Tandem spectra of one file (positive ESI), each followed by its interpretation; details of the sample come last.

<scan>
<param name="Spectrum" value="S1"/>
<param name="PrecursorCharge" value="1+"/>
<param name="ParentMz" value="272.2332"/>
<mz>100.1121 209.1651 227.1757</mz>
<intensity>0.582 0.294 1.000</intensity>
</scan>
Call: Precursor loses C2H7N to 227.1757. Candidate ion formulas, none certain: C14H30N3O2+ (100% of fragment height). The first would be C14H29N3O2 as [M+H]+. Assuming C14H30N3O2+: main product ions: 227.1757 C12H23N2O2+, 209.1651 C12H21N2O+, 100.1121 C6H14N+. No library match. RT 172 s.

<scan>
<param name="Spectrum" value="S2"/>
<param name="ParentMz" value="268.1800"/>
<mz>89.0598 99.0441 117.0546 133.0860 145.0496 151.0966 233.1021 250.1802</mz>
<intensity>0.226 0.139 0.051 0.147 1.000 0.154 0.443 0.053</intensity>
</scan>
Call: Fragments with one fitting formula: 89.0598 C4H9O2+. Possible markers: 89.0598 (polyethylene glycol unit). No confident formula. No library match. RT 169 s.

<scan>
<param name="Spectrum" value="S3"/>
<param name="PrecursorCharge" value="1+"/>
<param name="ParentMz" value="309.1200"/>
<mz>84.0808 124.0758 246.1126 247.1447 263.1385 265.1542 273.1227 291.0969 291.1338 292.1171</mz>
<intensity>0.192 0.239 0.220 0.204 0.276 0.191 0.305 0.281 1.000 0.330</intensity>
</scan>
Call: Fragments with one fitting formula: 124.0758 C7H10NO+, 84.0808 C5H10N+. Possible markers: 84.0808 (lysine or pipecolate immonium). No confident formula. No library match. RT 168 s.

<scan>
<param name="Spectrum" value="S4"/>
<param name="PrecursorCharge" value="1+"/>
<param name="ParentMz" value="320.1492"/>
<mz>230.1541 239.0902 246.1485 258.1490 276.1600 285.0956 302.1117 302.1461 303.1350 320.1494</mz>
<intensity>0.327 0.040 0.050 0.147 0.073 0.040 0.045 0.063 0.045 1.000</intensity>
<annotation>"C15H20NO+" "" "C15H20NO2+" "C16H20NO2+" "C16H22NO3+" "" "" "" "" "C17H22NO5+ (precursor)"</annotation>
</scan>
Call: Likely formula C17H21NO5 ([M+H]+, ion C17H22NO5+). RT 172 s.

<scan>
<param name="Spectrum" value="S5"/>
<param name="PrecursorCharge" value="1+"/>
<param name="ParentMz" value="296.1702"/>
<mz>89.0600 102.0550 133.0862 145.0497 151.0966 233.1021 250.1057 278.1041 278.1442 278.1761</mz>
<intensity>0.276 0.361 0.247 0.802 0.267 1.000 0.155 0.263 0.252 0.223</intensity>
<annotation>"C4H9O2+" "C4H8NO2+" "C6H13O3+" "C6H9O4+" "C6H15O4+" "C10H17O6+" "" "" "" ""</annotation>
</scan>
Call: Ion formula probably C12H26NO7+. Another ion of the same compound would help confirm this. RT 167 s.

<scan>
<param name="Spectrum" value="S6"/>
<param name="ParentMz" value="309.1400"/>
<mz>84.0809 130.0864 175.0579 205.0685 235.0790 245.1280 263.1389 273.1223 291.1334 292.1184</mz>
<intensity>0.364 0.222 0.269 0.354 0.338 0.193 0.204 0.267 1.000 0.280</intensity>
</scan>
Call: Fragments with one fitting formula: 130.0864 C6H12NO2+, 84.0809 C5H10N+. Possible markers: 84.0809 (lysine or pipecolate immonium). No confident formula. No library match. RT 170 s.

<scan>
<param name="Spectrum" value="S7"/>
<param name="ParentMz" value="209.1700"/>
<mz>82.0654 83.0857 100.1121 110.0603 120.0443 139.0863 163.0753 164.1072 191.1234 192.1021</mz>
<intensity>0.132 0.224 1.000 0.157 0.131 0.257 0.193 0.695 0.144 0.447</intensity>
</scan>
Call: No confident formula. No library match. RT 172 s.

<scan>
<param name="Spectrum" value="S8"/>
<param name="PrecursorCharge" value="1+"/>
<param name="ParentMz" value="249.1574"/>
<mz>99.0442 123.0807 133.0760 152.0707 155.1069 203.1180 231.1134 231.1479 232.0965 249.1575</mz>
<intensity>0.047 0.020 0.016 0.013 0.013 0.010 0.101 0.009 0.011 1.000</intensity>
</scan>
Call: Ion formula C12H22N2NaO2+; adduct and structure open. Another ion of the same compound would help confirm this. RT 171 s.

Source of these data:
Source given for the study: environmental samples
MS platform: Q Exactive
Preparation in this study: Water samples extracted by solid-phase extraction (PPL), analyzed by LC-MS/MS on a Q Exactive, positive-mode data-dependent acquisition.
Setting: coral reef, Moorea
Material: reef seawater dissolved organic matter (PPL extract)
Extract: solid-phase extraction (PPL)
Study: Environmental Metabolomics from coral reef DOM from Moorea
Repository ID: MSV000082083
